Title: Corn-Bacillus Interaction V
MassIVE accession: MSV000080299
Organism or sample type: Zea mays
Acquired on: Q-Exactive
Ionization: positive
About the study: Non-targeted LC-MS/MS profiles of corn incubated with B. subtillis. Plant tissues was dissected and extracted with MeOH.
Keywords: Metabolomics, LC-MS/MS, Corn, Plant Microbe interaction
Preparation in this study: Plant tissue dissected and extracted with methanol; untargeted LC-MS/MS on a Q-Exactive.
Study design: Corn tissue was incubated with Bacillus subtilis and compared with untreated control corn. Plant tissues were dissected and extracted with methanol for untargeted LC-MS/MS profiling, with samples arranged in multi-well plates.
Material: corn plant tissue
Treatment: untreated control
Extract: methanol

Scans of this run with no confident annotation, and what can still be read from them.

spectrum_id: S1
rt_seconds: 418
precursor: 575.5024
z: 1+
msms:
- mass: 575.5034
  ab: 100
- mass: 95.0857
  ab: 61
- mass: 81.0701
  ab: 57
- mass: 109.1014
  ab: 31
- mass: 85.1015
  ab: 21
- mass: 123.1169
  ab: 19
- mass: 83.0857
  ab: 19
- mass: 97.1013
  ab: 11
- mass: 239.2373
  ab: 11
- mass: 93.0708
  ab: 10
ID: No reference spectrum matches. Candidate ion formulas, none certain: C37H67O4+ 0.71. The first would be C37H66O4 as [M+H]+. Under C37H67O4+: fragment formulas: 239.2373 C16H31O+, 123.1169 C9H15+, 109.1014 C8H13+, 97.1013 C7H13+, 95.0857 C7H11+, 93.0708 C7H9+, 85.1015 C6H13+, 83.0857 C6H11+, 81.0701 C6H9+.

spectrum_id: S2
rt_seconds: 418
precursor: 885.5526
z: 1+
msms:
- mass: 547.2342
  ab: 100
  label: "C33H31N4O4+"
- mass: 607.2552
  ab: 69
  label: "C35H35N4O6+"
- mass: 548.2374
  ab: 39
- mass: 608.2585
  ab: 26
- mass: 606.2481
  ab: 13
  label: "C35H34N4O6+•"
- mass: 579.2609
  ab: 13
  label: "C34H35N4O5+"
- mass: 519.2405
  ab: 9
  label: "C32H31N4O3+"
- mass: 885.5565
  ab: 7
  label: "C55H73N4O6+ (precursor)"
- mass: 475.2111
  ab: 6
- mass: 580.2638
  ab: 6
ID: Ion C55H73N4O6+, likely [M+H]+ of C55H72N4O6; structure open. Likely class: Tetrapyrroles and derivatives.
Possible structures for C55H72N4O6 [M+H]+ (probability): C=CC1=C(C)C2=NC1=CC1=NC(=C(CC)C1=CO)C=c1[nH]c3c(c1C)C(=O)C(C(=O)OC)C=3C1=NC(=C2)C(C)C1CCC(=O)OCC=C(C)CCCC(C)CCCC(C)CCCC(C)C (0.30); C=CC1=C(C)C2=NC1=CC1=NC(=CC3=NC4=C(C5=NC(=C2)C(C)C5CCC(=O)OCC=C(C)CCCC(C)CCCC(C)CCCC(C)C)C(O)(C(=O)OC)C(=O)C4=C3C)C(CC)=C1C (0.07); C=CC1=C2C=C3N=C(C=c4[nH]c5c(c4C)C(=O)C(C(=O)OC)C=5C4=NC(=CC(=N2)C1=CO)C(C)C4CCC(=O)OCC=C(C)CCCC(C)CCCC(C)CCCC(C)C)C(CC)=C3C (0.04); other (0.59)

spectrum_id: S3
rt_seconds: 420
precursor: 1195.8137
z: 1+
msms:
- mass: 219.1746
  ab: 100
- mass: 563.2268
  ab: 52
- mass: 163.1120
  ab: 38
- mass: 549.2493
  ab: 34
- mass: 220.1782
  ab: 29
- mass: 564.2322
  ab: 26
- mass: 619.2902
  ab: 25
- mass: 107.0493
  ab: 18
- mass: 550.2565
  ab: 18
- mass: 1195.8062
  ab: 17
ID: Tentative composition C73H112NO12+. The selected precursor is its M+1 isotope peak.

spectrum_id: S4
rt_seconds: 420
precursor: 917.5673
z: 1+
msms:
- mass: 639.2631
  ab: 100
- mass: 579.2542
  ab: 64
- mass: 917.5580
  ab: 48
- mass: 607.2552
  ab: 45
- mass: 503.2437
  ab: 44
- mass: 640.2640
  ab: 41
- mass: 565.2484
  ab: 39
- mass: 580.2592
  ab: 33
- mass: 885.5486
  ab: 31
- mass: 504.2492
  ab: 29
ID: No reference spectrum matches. No formula scored well.
